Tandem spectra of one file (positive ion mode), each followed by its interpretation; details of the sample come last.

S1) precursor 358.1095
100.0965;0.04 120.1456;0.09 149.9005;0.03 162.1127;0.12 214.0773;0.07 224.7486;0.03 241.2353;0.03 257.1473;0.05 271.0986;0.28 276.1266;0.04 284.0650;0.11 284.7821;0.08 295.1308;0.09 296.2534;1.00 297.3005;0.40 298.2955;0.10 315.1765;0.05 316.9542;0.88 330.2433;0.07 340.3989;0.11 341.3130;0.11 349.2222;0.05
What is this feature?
Best ion formula, uncertain: C16H22Cl2N3O2+. This scan alone may not settle the call. Much of the strong signal is not assigned to this ion. Observed at 2.9 min.

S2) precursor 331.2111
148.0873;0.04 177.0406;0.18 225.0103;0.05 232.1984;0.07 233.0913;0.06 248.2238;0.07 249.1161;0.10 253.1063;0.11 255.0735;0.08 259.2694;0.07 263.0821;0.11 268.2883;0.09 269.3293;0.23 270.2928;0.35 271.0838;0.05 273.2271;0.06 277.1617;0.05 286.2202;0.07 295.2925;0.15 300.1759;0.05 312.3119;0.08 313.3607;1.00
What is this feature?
The ion is C15H32NaO6+. This ion alone may not settle the call. Much of the strong signal is not assigned to this ion. Observed at 3.0 min.

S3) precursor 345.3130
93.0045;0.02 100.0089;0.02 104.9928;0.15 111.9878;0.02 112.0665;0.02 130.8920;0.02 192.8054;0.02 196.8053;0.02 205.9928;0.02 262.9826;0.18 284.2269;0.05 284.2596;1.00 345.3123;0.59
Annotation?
Candidate ion formulas, none certain: C19H41N2O3+ (32% of fragment height). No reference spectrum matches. Observed at 2.9 min.

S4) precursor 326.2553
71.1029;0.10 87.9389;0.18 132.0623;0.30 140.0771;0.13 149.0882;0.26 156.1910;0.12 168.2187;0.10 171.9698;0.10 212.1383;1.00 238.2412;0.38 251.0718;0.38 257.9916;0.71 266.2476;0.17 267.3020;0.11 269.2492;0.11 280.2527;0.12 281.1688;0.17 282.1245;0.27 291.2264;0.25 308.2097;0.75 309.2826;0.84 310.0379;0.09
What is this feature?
Best ion formula, uncertain: C15H36NO6+. This ion alone may not settle the call. Much of the strong signal is not assigned to this ion. Observed at 3.0 min.

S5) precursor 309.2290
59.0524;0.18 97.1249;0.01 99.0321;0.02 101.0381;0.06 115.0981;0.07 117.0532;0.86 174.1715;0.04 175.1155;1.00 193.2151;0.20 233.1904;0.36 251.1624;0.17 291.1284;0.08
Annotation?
The ion is C15H33O6+. This scan alone may not settle the call. Much of the strong signal is not assigned to this ion. Observed at 3.0 min.

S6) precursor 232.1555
99.9878;0.04 107.0709;1.00(C4H11O3+ loss of C7H11NO) 117.1156;0.03 158.8839;0.04 165.1794;0.04 170.1186;0.55(C9H16NO2+ loss of C2H6O2) 173.1082;0.16 188.8522;0.04 189.0315;0.03 215.1587;0.03 224.1387;0.03
Identity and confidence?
Best ion formula, uncertain: C11H22NO4+. (p = 0.64). Observed at 3.0 min.

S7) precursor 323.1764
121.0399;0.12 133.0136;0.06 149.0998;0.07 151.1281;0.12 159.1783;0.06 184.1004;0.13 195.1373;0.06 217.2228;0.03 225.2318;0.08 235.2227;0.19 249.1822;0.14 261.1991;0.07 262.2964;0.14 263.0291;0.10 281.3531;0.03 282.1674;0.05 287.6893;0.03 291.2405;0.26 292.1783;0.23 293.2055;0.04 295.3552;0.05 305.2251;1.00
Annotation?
Best ion formula, uncertain: C20H23N2O2+. This scan alone may not settle the call. Much of the strong signal is not assigned to this ion. Observed at 3.0 min.

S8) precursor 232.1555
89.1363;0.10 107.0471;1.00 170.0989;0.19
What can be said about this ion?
Best ion formula, uncertain: C11H22NO4+. This scan alone may not settle the call. Much of the strong signal is not assigned to this ion. Observed at 3.0 min.

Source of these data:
Organism: Homo sapiens
Instrument: LTQ Orbitrap Velos
Study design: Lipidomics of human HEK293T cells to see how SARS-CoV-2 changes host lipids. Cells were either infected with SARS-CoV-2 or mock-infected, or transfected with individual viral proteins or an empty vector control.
Time: 48 h
Material: cells
Strain: HEK293T
Treatment: viral protein NSP7 plasmid
Data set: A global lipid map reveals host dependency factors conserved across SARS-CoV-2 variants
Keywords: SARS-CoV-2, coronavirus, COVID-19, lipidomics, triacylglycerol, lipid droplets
